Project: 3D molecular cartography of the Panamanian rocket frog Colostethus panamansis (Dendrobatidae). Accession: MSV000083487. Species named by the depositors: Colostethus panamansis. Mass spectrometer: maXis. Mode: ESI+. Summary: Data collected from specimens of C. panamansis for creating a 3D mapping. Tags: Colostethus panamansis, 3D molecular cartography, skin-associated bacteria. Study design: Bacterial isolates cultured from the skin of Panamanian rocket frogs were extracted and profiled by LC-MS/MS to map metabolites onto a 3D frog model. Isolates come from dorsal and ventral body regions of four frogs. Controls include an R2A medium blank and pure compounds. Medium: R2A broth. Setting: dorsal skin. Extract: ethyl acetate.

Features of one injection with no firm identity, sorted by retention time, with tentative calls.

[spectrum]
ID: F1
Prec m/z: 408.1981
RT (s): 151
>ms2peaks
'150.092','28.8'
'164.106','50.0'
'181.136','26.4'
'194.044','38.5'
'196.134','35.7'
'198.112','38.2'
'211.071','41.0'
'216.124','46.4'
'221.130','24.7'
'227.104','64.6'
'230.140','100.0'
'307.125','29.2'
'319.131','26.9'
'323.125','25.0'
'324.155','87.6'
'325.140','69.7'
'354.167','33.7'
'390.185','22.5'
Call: Precursor loses H2O to 390.185, 3 H2O to 354.167. Formula candidates: C18H35NO5PS+ 0.58. Top candidate: [M+H]+ of C18H34NO5PS. Assuming C18H35NO5PS+: fragments: 390.185 C18H33NO4PS+, 196.134 C11H18NO2+, 164.106 C10H14NO+, 150.092 C9H12NO+.

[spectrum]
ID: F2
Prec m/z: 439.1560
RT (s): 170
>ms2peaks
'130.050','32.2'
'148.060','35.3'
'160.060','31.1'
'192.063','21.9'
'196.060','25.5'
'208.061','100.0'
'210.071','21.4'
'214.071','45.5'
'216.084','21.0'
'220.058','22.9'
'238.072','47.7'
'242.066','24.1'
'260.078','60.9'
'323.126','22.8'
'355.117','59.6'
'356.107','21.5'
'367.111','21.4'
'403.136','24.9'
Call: Precursor loses 2 H2O to 403.136. Formula candidates: C16H27N2O12+ 0.36; C15H28N4O9P+ 0.12.

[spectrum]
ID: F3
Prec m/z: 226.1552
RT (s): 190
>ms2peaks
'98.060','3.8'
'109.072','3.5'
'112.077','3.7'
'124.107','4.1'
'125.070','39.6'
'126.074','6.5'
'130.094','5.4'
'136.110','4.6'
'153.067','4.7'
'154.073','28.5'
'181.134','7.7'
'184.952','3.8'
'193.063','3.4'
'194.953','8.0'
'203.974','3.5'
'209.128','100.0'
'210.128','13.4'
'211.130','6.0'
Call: Ion C11H20N3O2+, likely [M+H]+ of C11H19N3O2; structure open. Class: Carboxylic acids and derivatives. (p = 0.87).
Candidates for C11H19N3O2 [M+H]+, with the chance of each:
NCCCCC1NC(=O)C2CCCN2C1=O: 39%
none of these: 61%
Annotated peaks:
m/z 125.070 C6H9N2O+
m/z 136.110 C9H14N+ (C2H6N2O2 lost)
m/z 153.067 C7H9N2O2+ (C4H11N lost)
m/z 181.134 C10H17N2O+ (CH3NO lost)
m/z 209.128 C11H17N2O2+ (NH3 lost)

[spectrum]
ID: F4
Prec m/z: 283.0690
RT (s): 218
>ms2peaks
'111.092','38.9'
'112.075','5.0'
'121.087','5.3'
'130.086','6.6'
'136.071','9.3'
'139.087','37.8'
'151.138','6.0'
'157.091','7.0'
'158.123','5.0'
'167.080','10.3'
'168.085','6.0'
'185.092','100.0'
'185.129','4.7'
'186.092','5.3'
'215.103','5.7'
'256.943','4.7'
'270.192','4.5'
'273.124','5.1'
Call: Precursor loses H3PO4 to 185.092. Small ions: 111.092 C6H11N2+.

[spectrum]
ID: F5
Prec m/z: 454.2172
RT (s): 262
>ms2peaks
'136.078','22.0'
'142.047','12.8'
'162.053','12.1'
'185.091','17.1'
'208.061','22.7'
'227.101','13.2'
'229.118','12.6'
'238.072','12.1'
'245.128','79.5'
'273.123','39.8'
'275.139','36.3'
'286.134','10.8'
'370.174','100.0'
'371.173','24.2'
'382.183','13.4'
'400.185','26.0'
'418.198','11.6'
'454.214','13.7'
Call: Precursor loses 2 H2O to 418.198, 3 H2O to 400.185.

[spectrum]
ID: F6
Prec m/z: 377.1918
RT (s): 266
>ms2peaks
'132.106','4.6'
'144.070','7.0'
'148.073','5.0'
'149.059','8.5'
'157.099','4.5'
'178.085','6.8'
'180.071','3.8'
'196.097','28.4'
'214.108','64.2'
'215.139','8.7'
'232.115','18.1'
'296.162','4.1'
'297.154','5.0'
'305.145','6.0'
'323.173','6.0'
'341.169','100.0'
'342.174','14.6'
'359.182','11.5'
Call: Precursor loses H2O to 359.182, 2 H2O to 341.169.

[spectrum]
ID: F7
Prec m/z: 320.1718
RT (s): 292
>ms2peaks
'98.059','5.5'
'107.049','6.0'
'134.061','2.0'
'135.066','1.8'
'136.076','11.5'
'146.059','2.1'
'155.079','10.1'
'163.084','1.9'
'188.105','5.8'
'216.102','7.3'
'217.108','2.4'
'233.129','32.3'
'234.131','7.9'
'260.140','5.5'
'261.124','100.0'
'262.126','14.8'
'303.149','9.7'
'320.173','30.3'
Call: [M+H]+ of C15H21N5O3; a weak lead is N=C(N)NCCCC1NC(=O)C(Cc2ccc(O)cc2)NC1=O or something close to it. (p = 0.67).
Candidates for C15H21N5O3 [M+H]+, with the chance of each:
N=C(N)NCCCC1NC(=O)C(Cc2ccc(O)cc2)NC1=O: 67%
none of these: 33%
Annotated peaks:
m/z 98.059 C5H8NO+
m/z 107.049 C7H7O+
m/z 136.076 C8H10NO+
m/z 188.105 C7H14N3O3+
m/z 216.102 C13H14NO2+
m/z 233.129 C13H17N2O2+ (C2H5N3O lost)
m/z 260.140 C14H18N3O2+ (CH4N2O lost)
m/z 261.124 C14H17N2O3+ (CH5N3 lost)
m/z 320.173 C15H22N5O3+ precursor

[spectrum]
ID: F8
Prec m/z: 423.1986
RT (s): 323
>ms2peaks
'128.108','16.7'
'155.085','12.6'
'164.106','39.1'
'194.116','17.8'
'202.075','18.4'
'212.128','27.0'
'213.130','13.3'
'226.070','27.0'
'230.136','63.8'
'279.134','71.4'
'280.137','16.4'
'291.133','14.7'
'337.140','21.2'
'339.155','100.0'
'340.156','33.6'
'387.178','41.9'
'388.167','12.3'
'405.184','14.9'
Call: Precursor loses 2 H2O to 387.178.

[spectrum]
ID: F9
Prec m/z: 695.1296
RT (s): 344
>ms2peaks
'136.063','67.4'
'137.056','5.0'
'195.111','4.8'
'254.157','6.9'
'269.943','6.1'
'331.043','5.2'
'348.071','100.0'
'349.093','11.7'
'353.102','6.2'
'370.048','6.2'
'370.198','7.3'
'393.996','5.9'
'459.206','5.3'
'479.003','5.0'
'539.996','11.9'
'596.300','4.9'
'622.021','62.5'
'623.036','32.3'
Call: Ion formula probably C20H29N10O14P2+. (p = 0.57).
Annotated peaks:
m/z 623.036 C15H17N10O14P2+ (C5H12 lost)

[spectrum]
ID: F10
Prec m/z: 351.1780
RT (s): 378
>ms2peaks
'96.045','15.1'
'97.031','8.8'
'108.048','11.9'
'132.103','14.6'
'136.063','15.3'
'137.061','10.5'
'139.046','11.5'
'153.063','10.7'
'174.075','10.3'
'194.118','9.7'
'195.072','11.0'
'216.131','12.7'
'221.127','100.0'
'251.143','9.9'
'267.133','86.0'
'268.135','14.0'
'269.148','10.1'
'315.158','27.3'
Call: Precursor loses 2 H2O to 315.158.

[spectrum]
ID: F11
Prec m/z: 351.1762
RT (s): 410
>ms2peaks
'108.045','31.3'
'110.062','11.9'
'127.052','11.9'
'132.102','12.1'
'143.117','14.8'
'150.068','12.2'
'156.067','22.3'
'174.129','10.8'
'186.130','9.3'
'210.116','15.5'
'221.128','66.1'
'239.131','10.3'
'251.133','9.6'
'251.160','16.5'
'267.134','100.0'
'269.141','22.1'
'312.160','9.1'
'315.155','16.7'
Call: Ion C14H27N2O8+, likely [M+H]+ of C14H26N2O8; structure open. Class: Carboxylic acids and derivatives. A better scan would help confirm this. (p = 0.92).
Candidates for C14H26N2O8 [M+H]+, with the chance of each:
CC(C)CC(NC(=O)CNCC(=O)C(O)C(O)C(O)CO)C(=O)O (in silico): 7%
CCC(C)C(NC(=O)CNCC(=O)C(O)C(O)C(O)CO)C(=O)O (in silico): 5%
none of these: 88%
Annotated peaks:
m/z 108.045 C6H6NO+
m/z 127.052 C5H7N2O2+
m/z 132.102 C6H14NO2+
m/z 143.117 C7H15N2O+
m/z 156.067 C7H10NO3+
m/z 174.129 C12H16N+
m/z 221.128 C12H17N2O2+
m/z 251.160 C10H23N2O5+
m/z 267.134 C13H19N2O4+ (CH8O4 lost)
m/z 315.155 C14H23N2O6+ (2 H2O lost)

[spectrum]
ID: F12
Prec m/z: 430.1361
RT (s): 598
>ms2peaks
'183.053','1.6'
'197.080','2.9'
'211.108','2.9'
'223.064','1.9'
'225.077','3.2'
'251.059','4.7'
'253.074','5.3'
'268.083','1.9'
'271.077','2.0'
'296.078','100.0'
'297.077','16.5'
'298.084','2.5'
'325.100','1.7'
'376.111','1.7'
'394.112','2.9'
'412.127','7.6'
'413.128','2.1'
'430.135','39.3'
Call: Ion C19H20N5O7+, likely [M+H]+ of C19H19N5O7; structure open. Class: Pteridines and derivatives. (p = 0.84).
Candidates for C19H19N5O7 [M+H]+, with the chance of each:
O=c1[nH]c(=O)c2nc(-c3c[nH]c4ccccc34)c(=O)n(CC(O)C(O)C(O)CO)c2[nH]1: 50%
none of these: 50%
Annotated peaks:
m/z 412.127 C19H18N5O6+ (H2O lost)
m/z 430.135 C19H20N5O7+ precursor

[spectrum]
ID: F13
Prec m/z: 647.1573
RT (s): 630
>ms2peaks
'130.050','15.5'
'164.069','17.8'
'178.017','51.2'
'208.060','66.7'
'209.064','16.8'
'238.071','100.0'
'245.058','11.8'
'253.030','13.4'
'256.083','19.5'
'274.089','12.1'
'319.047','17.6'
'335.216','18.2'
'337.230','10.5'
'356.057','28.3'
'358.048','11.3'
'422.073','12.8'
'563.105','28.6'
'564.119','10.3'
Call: Formula candidates: C25H31N2O18+ 0.09.

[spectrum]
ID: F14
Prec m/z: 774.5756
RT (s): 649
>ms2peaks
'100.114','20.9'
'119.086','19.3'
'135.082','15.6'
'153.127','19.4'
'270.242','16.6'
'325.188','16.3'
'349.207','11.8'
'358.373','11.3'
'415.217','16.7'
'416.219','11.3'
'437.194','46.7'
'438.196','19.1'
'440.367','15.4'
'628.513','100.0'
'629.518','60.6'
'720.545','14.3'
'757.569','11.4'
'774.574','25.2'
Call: Ion formula probably C42H80NO11+. (p = 0.57).
Candidates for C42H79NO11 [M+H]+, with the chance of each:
Rhizoleucinoside, CCCCCCCC(CC(=O)NC(CO)CC(C)C)OC(=O)CC(CCCCCCC)OC(=O)CC(CCCCCCC)OC1OC(C)C(O)C(O)C1O: 29%
none of these: 71%
Annotated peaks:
m/z 119.086 C9H11+
m/z 135.082 C9H11O+
m/z 153.127 C10H17O+
m/z 270.242 C16H32NO2+
m/z 628.513 C36H70NO7+
m/z 629.518 C40H69O5+
m/z 720.545 C42H74NO8+ (3 H2O lost)
m/z 774.574 C42H80NO11+ precursor

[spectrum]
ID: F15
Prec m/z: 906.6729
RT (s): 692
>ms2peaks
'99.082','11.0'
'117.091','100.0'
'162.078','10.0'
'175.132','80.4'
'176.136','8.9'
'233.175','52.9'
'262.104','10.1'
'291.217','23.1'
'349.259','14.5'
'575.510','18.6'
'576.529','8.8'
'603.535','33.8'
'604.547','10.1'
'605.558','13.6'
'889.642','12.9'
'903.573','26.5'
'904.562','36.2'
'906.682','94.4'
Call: Ion formula probably C45H96NO16+. (p = 0.54).
Candidates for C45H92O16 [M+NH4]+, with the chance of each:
CC(O)COC(C)COC(C)COC(C)COC(C)COC(C)COC(C)COC(C)COC(C)COC(C)COC(C)COC(C)COC(C)COC(C)COC(C)CO: 19%
none of these: 81%
Annotated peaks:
m/z 99.082 C6H11O+
m/z 117.091 C6H13O2+
m/z 162.078 C6H12NO4+
m/z 175.132 C9H19O3+
m/z 233.175 C12H25O4+
m/z 291.217 C15H31O5+
m/z 349.259 C18H37O6+
m/z 604.547 C35H74NO6+
m/z 889.642 C45H93O16+ (NH3 lost)
m/z 906.682 C45H96NO16+ precursor
